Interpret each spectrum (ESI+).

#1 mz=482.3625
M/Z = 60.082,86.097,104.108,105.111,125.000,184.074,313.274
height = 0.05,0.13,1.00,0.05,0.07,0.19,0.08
Likely formula C24H52NO6P ([M+H]+, ion C24H53NO6P+). Likely class: Glycerophospholipids. (p = 0.96). Observed at 1240 s.
Peak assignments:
313.274: C19H37O3+ loss of C5H16NO3P
184.074: C5H15NO4P+
125.000: C2H6O4P+
104.108: C5H14NO+
86.097: C5H12N+
60.082: C3H10N+

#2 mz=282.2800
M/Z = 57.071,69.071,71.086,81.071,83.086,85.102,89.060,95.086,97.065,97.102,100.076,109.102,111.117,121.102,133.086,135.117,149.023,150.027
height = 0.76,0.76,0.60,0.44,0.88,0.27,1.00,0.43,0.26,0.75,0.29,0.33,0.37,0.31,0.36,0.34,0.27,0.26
Composition C18H36NO+; not identified further. Likely class: Fatty Acyls. (p = 1.00). Observed at 1242 s.
Peak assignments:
135.117: C10H15+ loss of C8H21NO
121.102: C9H13+ loss of C9H23NO
111.117: C8H15+ loss of C10H21NO
109.102: C8H13+ loss of C10H23NO
100.076: C5H10NO+ loss of C13H26
97.102: C7H13+ loss of C11H23NO
97.065: C6H9O+ loss of C12H27N
95.086: C7H11+ loss of C11H25NO
85.102: C6H13+ loss of C12H23NO
83.086: C6H11+ loss of C12H25NO
81.071: C6H9+
71.086: C5H11+
69.071: C5H9+
57.071: C4H9+

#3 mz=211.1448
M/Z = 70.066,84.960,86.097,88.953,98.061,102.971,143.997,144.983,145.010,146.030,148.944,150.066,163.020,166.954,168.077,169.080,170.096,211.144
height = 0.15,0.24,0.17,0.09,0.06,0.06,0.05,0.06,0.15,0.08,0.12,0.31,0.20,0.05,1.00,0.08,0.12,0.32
Best ion formula, uncertain: C11H19N2O2+. The call may need more than this one scan. Much of the strong signal is not assigned to this ion. Observed at 1243 s.

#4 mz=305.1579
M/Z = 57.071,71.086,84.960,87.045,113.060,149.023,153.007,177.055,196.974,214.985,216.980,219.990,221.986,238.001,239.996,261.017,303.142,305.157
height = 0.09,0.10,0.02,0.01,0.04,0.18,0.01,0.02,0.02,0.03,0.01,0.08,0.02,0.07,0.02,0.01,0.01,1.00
Small ions: 113.060 C6H9O2+, 87.045 C4H7O2+, 71.086 C5H11+, 57.071 C4H9+. Formula: undetermined. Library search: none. Observed at 1244 s.

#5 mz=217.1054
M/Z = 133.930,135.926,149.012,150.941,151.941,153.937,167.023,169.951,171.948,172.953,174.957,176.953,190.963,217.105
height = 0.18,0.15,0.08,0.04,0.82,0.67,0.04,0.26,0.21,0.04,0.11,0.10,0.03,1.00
Likely inorganic or metal-containing ion. A better scan would help confirm this. (p = 0.78). Observed at 1244 s.

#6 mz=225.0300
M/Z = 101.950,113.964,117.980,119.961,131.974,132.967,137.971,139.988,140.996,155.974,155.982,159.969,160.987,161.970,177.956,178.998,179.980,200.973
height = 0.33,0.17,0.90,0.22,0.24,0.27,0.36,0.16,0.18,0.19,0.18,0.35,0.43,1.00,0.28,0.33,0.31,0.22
Likely inorganic or metal-containing ion. (p = 0.80). Observed at 1244 s.

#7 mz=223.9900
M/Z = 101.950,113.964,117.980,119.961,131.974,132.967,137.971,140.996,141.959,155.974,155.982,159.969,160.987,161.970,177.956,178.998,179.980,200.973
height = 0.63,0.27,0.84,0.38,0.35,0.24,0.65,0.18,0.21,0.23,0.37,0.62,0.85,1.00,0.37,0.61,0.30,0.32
Likely inorganic or metal-containing ion. (p = 0.80). Observed at 1247 s.

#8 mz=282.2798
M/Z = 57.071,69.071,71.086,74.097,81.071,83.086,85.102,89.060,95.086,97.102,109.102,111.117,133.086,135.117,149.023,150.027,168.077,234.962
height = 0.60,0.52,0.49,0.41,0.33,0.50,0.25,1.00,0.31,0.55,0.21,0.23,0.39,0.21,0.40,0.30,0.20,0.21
Composition C18H36NO+; not identified further. Likely class: Fatty Acyls. (p = 1.00). Observed at 1249 s.
Peak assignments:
135.117: C10H15+ loss of C8H21NO
111.117: C8H15+ loss of C10H21NO
109.102: C8H13+ loss of C10H23NO
97.102: C7H13+ loss of C11H23NO
95.086: C7H11+ loss of C11H25NO
85.102: C6H13+ loss of C12H23NO
83.086: C6H11+ loss of C12H25NO
81.071: C6H9+
74.097: C4H12N+
71.086: C5H11+
69.071: C5H9+
57.071: C4H9+

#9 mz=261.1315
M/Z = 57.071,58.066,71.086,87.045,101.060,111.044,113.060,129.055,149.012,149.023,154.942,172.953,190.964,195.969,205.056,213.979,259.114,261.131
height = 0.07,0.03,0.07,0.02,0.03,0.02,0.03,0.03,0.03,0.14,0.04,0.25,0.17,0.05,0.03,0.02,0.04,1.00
Best ion formula, uncertain: C10H22NaO6+. The call may need more than this one scan. Observed at 1249 s.

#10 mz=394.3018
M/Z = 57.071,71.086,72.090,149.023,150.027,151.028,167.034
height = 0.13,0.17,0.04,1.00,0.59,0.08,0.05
Small ions: 71.086 C5H11+, 57.071 C4H9+. Formula: undetermined. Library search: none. Observed at 1249 s.

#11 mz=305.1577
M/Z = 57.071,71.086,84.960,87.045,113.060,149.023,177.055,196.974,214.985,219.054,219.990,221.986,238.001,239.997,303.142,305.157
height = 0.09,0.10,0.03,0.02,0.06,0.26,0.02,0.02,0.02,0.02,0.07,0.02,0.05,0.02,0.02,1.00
Small ions: 113.060 C6H9O2+, 87.045 C4H7O2+, 71.086 C5H11+, 57.071 C4H9+. Candidate ion formulas, none certain: C12H26NaO7+ 0.11. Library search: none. Observed at 1250 s.

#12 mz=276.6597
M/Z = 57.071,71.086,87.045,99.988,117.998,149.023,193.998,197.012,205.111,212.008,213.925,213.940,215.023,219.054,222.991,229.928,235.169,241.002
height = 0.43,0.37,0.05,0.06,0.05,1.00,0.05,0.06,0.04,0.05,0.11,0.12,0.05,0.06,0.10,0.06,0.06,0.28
Small ions: 71.086 C5H11+. Formula: undetermined. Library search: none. Observed at 1250 s.

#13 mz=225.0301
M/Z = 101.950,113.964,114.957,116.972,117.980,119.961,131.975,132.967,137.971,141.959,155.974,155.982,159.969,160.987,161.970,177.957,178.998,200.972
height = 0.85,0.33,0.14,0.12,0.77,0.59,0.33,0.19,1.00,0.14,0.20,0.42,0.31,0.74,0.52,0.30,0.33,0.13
Likely inorganic or metal-containing ion. (p = 0.80). Observed at 1251 s.

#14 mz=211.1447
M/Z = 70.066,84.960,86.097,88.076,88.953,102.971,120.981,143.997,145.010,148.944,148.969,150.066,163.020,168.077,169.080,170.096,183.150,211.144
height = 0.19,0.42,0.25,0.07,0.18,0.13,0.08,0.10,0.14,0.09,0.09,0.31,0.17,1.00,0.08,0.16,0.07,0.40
Likely formula C11H18N2O2 ([M+H]+, ion C11H19N2O2+). Much of the strong signal is not assigned to this ion. Observed at 1251 s.

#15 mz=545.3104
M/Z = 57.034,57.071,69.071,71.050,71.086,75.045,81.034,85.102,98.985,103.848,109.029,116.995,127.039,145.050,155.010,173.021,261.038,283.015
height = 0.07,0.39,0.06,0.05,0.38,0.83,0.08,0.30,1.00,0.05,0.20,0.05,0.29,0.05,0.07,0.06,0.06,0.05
Tentatively the lipid LPI O-15:0 (C24H49O11P, [M+H]+). (p = 0.80). Observed at 1251 s.
Peak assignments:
261.038: C6H14O9P+
155.010: C3H8O5P+
145.050: C6H9O4+
127.039: C6H7O3+
109.029: C6H5O2+
98.985: H4O4P+
85.102: C6H13+
81.034: C5H5O+
75.045: C3H7O2+
71.086: C5H11+
71.050: C4H7O+
69.071: C5H9+
57.071: C4H9+
57.034: C3H5O+

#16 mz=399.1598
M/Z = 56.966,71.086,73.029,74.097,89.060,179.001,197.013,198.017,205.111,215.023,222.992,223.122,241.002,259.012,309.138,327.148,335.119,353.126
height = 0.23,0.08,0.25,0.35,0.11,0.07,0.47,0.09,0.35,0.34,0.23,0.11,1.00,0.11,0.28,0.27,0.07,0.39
Small ions: 89.060 C4H9O2+, 74.097 C4H12N+, 73.029 C3H5O2+, 71.086 C5H11+. Formula: undetermined. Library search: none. Observed at 1253 s.

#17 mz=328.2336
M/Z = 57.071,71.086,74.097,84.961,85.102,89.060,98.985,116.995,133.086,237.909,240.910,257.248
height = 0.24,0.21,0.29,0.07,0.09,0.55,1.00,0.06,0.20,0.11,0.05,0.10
Best ion formula, uncertain: C14H34NO7+. (p = 0.64). Observed at 1254 s.
Peak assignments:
133.086: C6H13O3+ loss of C8H21NO4
89.060: C4H9O2+
85.102: C6H13+
71.086: C5H11+
57.071: C4H9+

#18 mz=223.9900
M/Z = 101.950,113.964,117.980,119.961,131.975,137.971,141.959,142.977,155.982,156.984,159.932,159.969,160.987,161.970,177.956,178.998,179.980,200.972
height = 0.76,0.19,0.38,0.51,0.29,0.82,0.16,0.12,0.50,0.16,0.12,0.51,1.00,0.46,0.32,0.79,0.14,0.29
Likely inorganic or metal-containing ion. (p = 0.80). Observed at 1254 s.

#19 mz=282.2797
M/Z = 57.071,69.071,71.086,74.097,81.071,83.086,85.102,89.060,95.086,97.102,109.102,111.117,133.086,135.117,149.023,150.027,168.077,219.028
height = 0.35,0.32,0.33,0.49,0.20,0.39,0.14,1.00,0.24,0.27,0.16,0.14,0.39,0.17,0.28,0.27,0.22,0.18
Composition C18H36NO+; not identified further. Likely class: Fatty Acyls. (p = 1.00). Observed at 1255 s.
Peak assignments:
135.117: C10H15+ loss of C8H21NO
111.117: C8H15+ loss of C10H21NO
109.102: C8H13+ loss of C10H23NO
97.102: C7H13+ loss of C11H23NO
95.086: C7H11+ loss of C11H25NO
85.102: C6H13+ loss of C12H23NO
83.086: C6H11+ loss of C12H25NO
81.071: C6H9+
74.097: C4H12N+
71.086: C5H11+
69.071: C5H9+
57.071: C4H9+

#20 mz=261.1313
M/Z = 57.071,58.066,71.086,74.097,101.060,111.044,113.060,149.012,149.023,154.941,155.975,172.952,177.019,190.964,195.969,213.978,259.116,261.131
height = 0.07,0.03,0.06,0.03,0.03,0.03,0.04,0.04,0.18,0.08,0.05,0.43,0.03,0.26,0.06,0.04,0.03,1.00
Small ions: 74.097 C4H12N+, 71.086 C5H11+, 58.066 C3H8N+. Formula: undetermined. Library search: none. Observed at 1256 s.

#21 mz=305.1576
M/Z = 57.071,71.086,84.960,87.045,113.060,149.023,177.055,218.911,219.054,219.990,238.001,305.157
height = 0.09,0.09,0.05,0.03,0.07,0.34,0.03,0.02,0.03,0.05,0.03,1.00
Small ions: 113.060 C6H9O2+, 87.045 C4H7O2+, 71.086 C5H11+. Formula: undetermined. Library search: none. Observed at 1257 s.

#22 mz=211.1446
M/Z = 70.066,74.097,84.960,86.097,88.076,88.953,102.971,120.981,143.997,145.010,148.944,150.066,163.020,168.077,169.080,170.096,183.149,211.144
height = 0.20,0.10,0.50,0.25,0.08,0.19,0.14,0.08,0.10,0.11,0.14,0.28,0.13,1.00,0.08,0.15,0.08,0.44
Likely formula C11H18N2O2 ([M+H]+, ion C11H19N2O2+). Much of the strong signal is not assigned to this ion. Observed at 1258 s.

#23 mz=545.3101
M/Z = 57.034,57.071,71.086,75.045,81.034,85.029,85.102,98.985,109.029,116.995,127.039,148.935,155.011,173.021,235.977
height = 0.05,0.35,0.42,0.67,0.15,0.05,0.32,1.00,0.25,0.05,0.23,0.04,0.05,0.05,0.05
Tentatively the lipid LPI O-15:0 (C24H49O11P, [M+H]+). (p = 0.79). Observed at 1259 s.
Peak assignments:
173.021: C3H10O6P+
155.011: C3H8O5P+
127.039: C6H7O3+
109.029: C6H5O2+
98.985: H4O4P+
85.102: C6H13+
85.029: C4H5O2+
81.034: C5H5O+
75.045: C3H7O2+
71.086: C5H11+
57.071: C4H9+
57.034: C3H5O+

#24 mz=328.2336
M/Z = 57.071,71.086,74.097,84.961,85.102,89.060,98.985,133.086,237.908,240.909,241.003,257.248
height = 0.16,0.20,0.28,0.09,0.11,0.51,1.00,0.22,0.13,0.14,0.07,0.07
Best ion formula, uncertain: C14H34NO7+. (p = 0.64). Observed at 1260 s.
Peak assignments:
133.086: C6H13O3+ loss of C8H21NO4
89.060: C4H9O2+
85.102: C6H13+
71.086: C5H11+
57.071: C4H9+

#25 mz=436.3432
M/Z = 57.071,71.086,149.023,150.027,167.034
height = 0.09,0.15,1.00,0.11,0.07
Likely formula C26H42O4 ([M+NH4]+, ion C26H46NO4+). Likely class: Benzene and substituted derivatives. (p = 0.92). Observed at 1260 s.
Candidates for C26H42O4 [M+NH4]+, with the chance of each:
Dinonyl phthalate, CCCCCCCCCOC(=O)c1ccccc1C(=O)OCCCCCCCCC (11%)
Octyl decyl phthalate, CCCCCCCCCCOC(=O)c1ccccc1C(=O)OCCCCCCCC (5%)
1-O-heptyl 2-O-undecyl benzene-1,2-dicarboxylate, CCCCCCCCCCCOC(=O)c1ccccc1C(=O)OCCCCCCC (4%)
bis(2-ethylheptyl) benzene-1,2-dicarboxylate, CCCCCC(CC)COC(=O)c1ccccc1C(=O)OCC(CC)CCCCC (3%)
not listed (77%)
Peak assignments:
167.034: C8H7O4+
149.023: C8H5O3+
71.086: C5H11+
57.071: C4H9+

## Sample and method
Source: Theonella swinhoei
Mass spectrometer: Q Exactive
Material: whole sponge
Strain: yellow chemotype
Project: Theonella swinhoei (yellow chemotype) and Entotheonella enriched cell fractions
